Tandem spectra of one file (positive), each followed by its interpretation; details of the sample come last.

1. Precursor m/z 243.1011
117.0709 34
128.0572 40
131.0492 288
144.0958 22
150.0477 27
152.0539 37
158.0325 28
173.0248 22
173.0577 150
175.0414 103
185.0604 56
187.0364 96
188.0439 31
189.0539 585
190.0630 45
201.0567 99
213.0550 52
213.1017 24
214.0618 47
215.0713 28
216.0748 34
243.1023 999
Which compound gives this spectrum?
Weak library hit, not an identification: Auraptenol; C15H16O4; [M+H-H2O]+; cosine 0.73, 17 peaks. Ranked ion formulas (unconfirmed): C15H15O3+ (29% of fragment height). If C15H15O3+: fragment formulas: 189.0539 C11H9O3+, 131.0492 C9H7O+. Retention 3.4 min.

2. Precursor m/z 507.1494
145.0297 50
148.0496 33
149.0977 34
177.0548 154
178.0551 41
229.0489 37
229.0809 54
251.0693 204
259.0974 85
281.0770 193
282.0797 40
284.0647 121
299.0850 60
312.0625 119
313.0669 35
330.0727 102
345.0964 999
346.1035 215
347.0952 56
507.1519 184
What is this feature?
Tentatively COc1cc(-c2cc(=O)c3c(O)c(OC)c(OC)cc3o2)ccc1OC1OC(CO)C(O)C(O)C1O or a related isomer (C24H26O12, [M+H]+). Likely class: Flavonoids. Estimated probability 0.51. Retention 3.5 min.
Fragment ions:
m/z 177.0548 C10H9O3+
m/z 251.0693 C16H11O3+
m/z 312.0625 C17H12O6+•
m/z 330.0727 C17H14O7+•
m/z 345.0964 C18H17O7+ loss of C6H10O5
m/z 346.1035 C18H18O7+•
m/z 347.0952 C14H19O10+ loss of C10H8O2
m/z 507.1519 precursor

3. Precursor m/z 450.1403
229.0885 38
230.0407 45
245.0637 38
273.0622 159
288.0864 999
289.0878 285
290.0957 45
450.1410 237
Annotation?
Likely formula C21H23NO10 ([M+H]+, ion C21H24NO10+). Estimated probability 0.89. Retention 3.5 min.
Fragment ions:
m/z 273.0622 C14H11NO5+•
m/z 288.0864 C15H14NO5+ loss of C6H10O5
m/z 450.1410 precursor

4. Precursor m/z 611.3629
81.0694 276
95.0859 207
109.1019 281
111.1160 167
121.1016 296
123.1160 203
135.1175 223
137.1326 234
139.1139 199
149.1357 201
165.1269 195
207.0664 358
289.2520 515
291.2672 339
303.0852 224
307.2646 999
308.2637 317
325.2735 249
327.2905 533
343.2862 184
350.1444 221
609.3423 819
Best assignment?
Low-mass fragments fit 165.1269 C11H17O+, 137.1326 C10H17+, 123.1160 C9H15+, 111.1160 C8H15+, 95.0859 C7H11+, 81.0694 C6H9+. Retention 3.5 min.

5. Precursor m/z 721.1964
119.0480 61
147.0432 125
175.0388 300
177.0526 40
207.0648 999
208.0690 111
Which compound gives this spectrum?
Ion formula probably C33H37O18+. Estimated probability 0.67. Retention 3.5 min.
Fragment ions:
m/z 119.0480 C8H7O+
m/z 147.0432 C9H7O2+
m/z 175.0388 C10H7O3+
m/z 207.0648 C11H11O4+

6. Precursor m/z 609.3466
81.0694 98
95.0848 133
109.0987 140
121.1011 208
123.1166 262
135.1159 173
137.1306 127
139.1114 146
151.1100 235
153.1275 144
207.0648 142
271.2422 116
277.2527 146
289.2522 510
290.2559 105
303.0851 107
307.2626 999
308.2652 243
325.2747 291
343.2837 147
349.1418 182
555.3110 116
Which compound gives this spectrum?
Likely formula C29H52O13 ([M+H]+, ion C29H53O13+). Another ion of the same compound would help confirm this. Estimated probability 0.73. Retention 3.5 min.
Fragment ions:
m/z 81.0694 C6H9+
m/z 95.0848 C7H11+
m/z 121.1011 C9H13+
m/z 123.1166 C9H15+
m/z 135.1159 C10H15+
m/z 139.1114 C9H15O+
m/z 153.1275 C10H17O+
m/z 207.0648 C11H11O4+
m/z 271.2422 C20H31+
m/z 277.2527 C19H33O+
m/z 289.2522 C20H33O+
m/z 303.0851 C16H15O6+
m/z 307.2626 C20H35O2+
m/z 343.2837 C20H39O4+

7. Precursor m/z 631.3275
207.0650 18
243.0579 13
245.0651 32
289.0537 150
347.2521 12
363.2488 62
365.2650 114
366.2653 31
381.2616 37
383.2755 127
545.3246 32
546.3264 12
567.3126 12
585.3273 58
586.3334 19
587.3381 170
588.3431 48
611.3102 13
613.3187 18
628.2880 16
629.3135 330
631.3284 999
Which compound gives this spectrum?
Likely formula C29H52O13 ([M+Na]+, ion C29H52NaO13+). Estimated probability 0.78. Retention 3.5 min.
Fragment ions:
m/z 207.0650 C11H11O4+
m/z 245.0651 C10H13O7+
m/z 289.0537 C11H13O9+
m/z 363.2488 C20H36NaO4+
m/z 365.2650 C20H38NaO4+
m/z 383.2755 C20H40NaO5+
m/z 587.3381 C28H52NaO11+ loss of CO2
m/z 613.3187 C29H50NaO12+ loss of H2O
m/z 631.3284 precursor

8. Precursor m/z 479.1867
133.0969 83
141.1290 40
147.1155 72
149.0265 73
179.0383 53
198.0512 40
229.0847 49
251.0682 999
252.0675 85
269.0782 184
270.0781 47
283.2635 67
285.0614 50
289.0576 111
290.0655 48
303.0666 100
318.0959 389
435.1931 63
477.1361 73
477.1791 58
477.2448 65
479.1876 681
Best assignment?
Ion formula probably C22H32NaO10+. This scan alone may not settle the call. Estimated probability 0.89. Retention 3.6 min.
Fragment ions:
m/z 147.1155 C11H15+
m/z 229.0847 C14H13O3+
m/z 269.0782 C14H14NaO4+
m/z 303.0666 C10H16NaO9+ loss of C12H16O
m/z 479.1876 precursor

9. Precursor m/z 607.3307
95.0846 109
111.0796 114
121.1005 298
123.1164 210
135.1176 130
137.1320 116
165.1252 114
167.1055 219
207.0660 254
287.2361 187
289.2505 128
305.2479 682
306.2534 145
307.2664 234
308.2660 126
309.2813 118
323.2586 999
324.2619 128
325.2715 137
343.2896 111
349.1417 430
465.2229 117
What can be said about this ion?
Low-mass fragments fit 137.1320 C10H17+, 123.1164 C9H15+, 121.1005 C9H13+, 95.0846 C7H11+. Retention 3.7 min.

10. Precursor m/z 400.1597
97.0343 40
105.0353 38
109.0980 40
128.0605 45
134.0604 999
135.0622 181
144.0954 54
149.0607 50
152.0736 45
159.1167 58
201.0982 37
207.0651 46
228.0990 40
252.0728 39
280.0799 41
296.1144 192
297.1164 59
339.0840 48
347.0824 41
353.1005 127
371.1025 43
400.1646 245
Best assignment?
Ion formula probably C18H26NO9+. This scan alone may not settle the call. Estimated probability 0.80. Retention 3.7 min.
Fragment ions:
m/z 134.0604 C8H8NO+
m/z 159.1167 C12H15+
m/z 207.0651 C11H11O4+ loss of C7H15NO5
m/z 280.0799 C13H14NO6+ loss of C5H12O3

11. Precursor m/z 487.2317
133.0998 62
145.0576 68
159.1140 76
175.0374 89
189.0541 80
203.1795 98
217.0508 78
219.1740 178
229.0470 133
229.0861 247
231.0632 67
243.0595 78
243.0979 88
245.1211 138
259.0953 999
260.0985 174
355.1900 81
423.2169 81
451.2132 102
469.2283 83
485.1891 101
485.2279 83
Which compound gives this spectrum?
Ion formula C27H35O8+; adduct and structure open. This scan alone may not settle the call. Estimated probability 0.93. Retention 3.7 min.
Fragment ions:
m/z 133.0998 C10H13+
m/z 175.0374 C10H7O3+
m/z 189.0541 C11H9O3+
m/z 203.1795 C15H23+
m/z 219.1740 C15H23O+
m/z 229.0861 C14H13O3+
m/z 259.0953 C15H15O4+
m/z 355.1900 C22H27O4+ loss of C5H8O4
m/z 423.2169 C26H31O5+ loss of CH2O2 + H2O

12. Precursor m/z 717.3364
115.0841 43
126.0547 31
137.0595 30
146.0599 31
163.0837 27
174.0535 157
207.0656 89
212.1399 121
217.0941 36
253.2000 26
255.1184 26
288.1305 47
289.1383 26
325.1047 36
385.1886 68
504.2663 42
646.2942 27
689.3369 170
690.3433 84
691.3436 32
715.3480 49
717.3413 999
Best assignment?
Low-mass fragments fit 126.0547 C6H8NO2+. Retention 3.7 min.

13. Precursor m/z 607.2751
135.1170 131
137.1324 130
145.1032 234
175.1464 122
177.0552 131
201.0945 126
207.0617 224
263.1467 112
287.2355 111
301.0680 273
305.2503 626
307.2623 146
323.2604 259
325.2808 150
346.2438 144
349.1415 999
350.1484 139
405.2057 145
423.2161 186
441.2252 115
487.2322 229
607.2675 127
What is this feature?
Ion formula C31H43O12+; adduct and structure open. This scan alone may not settle the call. Retention 3.7 min.

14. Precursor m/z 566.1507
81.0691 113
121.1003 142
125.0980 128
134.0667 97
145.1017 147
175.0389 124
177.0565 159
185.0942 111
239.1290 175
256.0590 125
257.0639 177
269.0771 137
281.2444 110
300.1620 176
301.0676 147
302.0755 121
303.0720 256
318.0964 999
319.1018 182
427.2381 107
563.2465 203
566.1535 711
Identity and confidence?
Low-mass fragments fit 121.1003 C9H13+, 81.0691 C6H9+. Retention 3.7 min.

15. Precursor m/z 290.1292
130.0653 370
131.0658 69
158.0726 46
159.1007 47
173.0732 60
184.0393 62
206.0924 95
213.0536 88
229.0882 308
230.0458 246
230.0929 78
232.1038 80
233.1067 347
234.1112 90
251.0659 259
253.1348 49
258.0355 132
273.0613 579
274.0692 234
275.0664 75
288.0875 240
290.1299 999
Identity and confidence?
Low-mass fragments fit 130.0653 C9H8N+. Commonly read as 130.0653 (indole methylene), though other structures fit. Retention 3.8 min.

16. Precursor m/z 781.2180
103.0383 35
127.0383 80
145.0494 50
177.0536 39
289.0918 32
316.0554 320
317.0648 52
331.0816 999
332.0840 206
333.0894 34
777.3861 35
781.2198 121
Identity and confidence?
Ion formula probably C35H41O20+. Estimated probability 0.82. Retention 3.8 min.
Fragment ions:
m/z 127.0383 C6H7O3+
m/z 145.0494 C6H9O4+
m/z 316.0554 C16H12O7+•
m/z 317.0648 C16H13O7+
m/z 331.0816 C17H15O7+
m/z 781.2198 precursor

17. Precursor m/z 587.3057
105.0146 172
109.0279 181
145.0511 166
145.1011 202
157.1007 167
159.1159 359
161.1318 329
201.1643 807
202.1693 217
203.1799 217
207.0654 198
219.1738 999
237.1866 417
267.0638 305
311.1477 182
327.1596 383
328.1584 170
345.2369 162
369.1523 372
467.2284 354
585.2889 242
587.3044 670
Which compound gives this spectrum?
Ion formula probably C29H47O12+. This scan alone may not settle the call. Retention 3.8 min.

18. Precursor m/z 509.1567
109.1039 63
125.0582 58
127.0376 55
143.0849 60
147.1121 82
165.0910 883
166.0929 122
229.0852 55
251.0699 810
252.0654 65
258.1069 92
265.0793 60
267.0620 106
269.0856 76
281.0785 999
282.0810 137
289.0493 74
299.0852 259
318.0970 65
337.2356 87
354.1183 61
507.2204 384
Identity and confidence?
Low-mass fragments fit 165.0910 C10H13O2+, 147.1121 C6H15N2O2+, 143.0849 C11H11+. Retention 3.8 min.

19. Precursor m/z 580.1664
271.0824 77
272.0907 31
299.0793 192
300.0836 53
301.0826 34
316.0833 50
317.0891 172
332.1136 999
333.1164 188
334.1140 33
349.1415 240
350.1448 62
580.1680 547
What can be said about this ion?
Ranked ion formulas (unconfirmed): C27H34NO9S2+ (97% of fragment height). Retention 3.8 min.

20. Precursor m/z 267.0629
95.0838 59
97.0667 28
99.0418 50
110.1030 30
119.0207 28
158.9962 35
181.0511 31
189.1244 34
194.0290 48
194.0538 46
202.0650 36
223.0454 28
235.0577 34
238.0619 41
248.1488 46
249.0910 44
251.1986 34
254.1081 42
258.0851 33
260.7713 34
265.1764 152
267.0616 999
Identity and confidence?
Ion formula probably C14H12NaO4+. Retention 3.9 min.

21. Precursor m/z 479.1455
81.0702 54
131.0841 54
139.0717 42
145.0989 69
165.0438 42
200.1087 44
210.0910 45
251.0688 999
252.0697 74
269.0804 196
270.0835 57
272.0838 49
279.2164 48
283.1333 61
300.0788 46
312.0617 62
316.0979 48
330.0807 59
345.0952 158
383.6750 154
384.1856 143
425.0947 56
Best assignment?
Ion formula probably C28H24NaO6+. This scan alone may not settle the call. Estimated probability 0.89. Retention 3.9 min.
Fragment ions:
m/z 81.0702 C6H9+
m/z 131.0841 C10H11+
m/z 139.0717 C6H12NaO2+
m/z 251.0688 C16H11O3+
m/z 269.0804 C16H13O4+
m/z 283.1333 C18H19O3+ loss of C10H5NaO3

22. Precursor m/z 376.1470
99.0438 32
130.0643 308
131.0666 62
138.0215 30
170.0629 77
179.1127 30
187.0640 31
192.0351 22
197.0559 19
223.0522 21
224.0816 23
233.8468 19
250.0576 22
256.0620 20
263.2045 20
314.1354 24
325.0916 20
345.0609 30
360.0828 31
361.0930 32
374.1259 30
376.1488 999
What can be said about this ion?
Low-mass fragments fit 130.0643 C9H8N+, 99.0438 C5H7O2+. Commonly read as 130.0643 (indole methylene), though other structures fit. Retention 4.0 min.

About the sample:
Species: Citrus sinensis
Mass spectrometer: maXis 4G
Study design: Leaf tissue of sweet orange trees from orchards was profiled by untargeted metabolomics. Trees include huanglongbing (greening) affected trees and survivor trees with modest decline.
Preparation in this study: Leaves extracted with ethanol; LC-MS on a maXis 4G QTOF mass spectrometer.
Material: leaf
Method: maXis 4G LC-MS
Extract: ethanol
Study: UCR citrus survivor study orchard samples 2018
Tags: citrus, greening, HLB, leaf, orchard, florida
